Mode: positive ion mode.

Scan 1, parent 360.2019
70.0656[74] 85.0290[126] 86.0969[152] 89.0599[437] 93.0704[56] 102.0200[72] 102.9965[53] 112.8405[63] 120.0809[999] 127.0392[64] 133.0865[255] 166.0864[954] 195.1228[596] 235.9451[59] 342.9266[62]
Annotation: Formula candidates: C17H30NO7+ 0.89. If C17H30NO7+: main product ions: 195.1228 C8H19O5+, 166.0864 C9H12NO2+, 133.0865 C6H13O3+, 127.0392 C6H7O3+, 93.0704 C7H9+, 89.0599 C4H9O2+, 85.0290 C4H5O2+. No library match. RT 0.5 min.

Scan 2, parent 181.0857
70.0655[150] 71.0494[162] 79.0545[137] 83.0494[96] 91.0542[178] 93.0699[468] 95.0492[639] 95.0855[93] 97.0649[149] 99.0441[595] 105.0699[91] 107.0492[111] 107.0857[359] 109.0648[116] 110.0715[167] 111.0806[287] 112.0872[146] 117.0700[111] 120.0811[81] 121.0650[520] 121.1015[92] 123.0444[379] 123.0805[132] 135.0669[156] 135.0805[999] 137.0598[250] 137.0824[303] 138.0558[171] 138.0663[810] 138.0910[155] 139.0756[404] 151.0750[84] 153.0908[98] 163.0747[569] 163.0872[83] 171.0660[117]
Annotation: Neutral losses: H2O to 163.0747, C2H2O to 139.0756, CH2O2 to 135.0805, C2H4O2 to 121.0650. Low-mass fragments fit 139.0756 C8H11O2+, 138.0663 C6H8N3O+, 137.0598 C8H9O2+, 135.0805 C9H11O+, 123.0805 C8H11O+, 123.0444 C7H7O2+, 121.1015 C9H13+, 121.0650 C8H9O+, 120.0811 C8H10N+, 117.0700 C9H9+, 112.0872 C5H10N3+, 111.0806 C7H11O+, 110.0715 C5H8N3+, 109.0648 C7H9O+, 107.0857 C8H11+, 107.0492 C7H7O+, 105.0699 C8H9+, 99.0441 C5H7O2+, 97.0649 C6H9O+, 95.0855 C7H11+, 95.0492 C6H7O+, 93.0699 C7H9+, 91.0542 C7H7+, 83.0494 C5H7O+, 79.0545 C6H7+, 71.0494 C4H7O+, 70.0655 C4H8N+. No formula scored well. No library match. RT 0.5 min.

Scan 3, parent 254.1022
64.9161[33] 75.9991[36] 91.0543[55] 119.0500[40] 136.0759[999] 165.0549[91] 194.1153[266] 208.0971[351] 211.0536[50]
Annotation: [M+H]+ of C12H15NO5, probably N-Lactoyl-tyrosine (N-Lac-Tyr), CC(O)C(=O)NC(Cc1ccc(O)cc1)C(=O)O. Class: Carboxylic acids and derivatives. Estimated probability 0.87. RT 1.7 min.
Peak formulas, by exact mass: m/z 208.0971 C11H14NO3+ (CH2O2 lost); m/z 165.0549 C9H9O3+ (piece *C(Cc1ccc(O)cc1)C(=O)O); m/z 136.0759 C8H10NO+ tyrosine immonium; m/z 119.0500 C8H7O+ (C4H9NO4 lost); m/z 91.0543 C7H7+ benzyl/tropylium
Structure candidates for C12H15NO5 [M+H]+, most likely first: N-Lactoyl-tyrosine (N-Lac-Tyr), CC(O)C(=O)NC(Cc1ccc(O)cc1)C(=O)O, p=87%; not listed, p=13%

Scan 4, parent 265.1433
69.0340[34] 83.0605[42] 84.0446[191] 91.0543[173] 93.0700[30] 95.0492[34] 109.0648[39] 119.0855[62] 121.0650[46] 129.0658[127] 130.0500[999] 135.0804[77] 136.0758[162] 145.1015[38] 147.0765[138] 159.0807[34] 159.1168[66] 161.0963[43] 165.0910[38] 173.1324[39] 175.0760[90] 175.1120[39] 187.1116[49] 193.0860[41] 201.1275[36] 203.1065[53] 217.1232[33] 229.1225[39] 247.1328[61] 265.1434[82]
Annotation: C15H21O4+; most likely C15H20O4 as [M+H]+. No structure assigned. Some main peaks are unassigned, so the spectrum may be mixed. RT 1.6 min.

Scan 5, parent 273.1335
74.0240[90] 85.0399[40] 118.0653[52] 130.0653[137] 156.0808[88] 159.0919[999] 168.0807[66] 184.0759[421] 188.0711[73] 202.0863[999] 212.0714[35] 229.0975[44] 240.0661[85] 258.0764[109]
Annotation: Low-mass fragments fit 159.0919 C10H11N2+, 156.0808 C11H10N+, 130.0653 C9H8N+, 118.0653 C8H8N+, 74.0240 C2H4NO2+. No formula scored well. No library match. RT 2.4 min.

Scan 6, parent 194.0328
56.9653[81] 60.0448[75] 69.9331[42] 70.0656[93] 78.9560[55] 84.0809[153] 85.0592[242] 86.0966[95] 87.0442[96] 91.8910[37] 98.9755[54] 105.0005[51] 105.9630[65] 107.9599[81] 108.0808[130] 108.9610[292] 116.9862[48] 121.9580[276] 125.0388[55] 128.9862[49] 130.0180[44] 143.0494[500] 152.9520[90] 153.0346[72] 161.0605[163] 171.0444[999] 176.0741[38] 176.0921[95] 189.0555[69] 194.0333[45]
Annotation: Low-mass fragments fit 87.0442 C4H7O2+, 60.0448 C2H6NO+. No formula scored well. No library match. RT 0.3 min.

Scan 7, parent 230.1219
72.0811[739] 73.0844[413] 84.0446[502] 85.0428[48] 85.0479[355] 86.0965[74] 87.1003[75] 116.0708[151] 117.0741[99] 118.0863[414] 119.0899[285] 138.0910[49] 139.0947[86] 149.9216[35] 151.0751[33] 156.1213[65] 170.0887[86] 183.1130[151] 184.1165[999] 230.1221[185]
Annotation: Best ion formula, uncertain: C11H20NO2S+. Estimated probability 0.77. RT 0.9 min.
Peak formulas, by exact mass: m/z 230.1221 C11H20NO2S+ precursor; m/z 184.1165 C10H18NS+ (CH2O2 lost); m/z 138.0910 C8H12NO+ (C3H8OS lost); m/z 119.0899 C6H15S+ (C5H5NO2 lost); m/z 118.0863 C5H12NO2+ (C6H8S lost); m/z 117.0741 C6H13S+ (C5H7NO2 lost); m/z 116.0708 C5H10NO2+ (C6H10S lost); m/z 86.0965 C5H12N+ (C6H8O2S lost); m/z 84.0446 C4H6NO+ (C7H14OS lost); m/z 72.0811 C4H10N+ (C7H10O2S lost)

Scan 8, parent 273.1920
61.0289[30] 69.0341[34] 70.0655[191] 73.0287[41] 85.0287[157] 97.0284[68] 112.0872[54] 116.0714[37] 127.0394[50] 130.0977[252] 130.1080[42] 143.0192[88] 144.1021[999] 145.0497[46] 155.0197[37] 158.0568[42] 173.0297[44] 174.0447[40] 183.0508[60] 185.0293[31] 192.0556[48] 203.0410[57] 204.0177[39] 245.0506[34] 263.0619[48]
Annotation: Low-mass fragments fit 144.1021 C7H14NO2+, 130.0977 C5H12N3O+, 112.0872 C5H10N3+, 70.0655 C4H8N+. Formula candidates: C12H25N4O3+ 0.38. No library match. RT 0.3 min.

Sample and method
Organism or sample type: Homo sapiens
MS platform: Q Exactive
Study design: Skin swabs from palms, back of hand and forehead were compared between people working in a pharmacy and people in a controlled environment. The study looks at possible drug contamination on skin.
Material: skin swab
Study: Pharm vs Control Skin study
Repository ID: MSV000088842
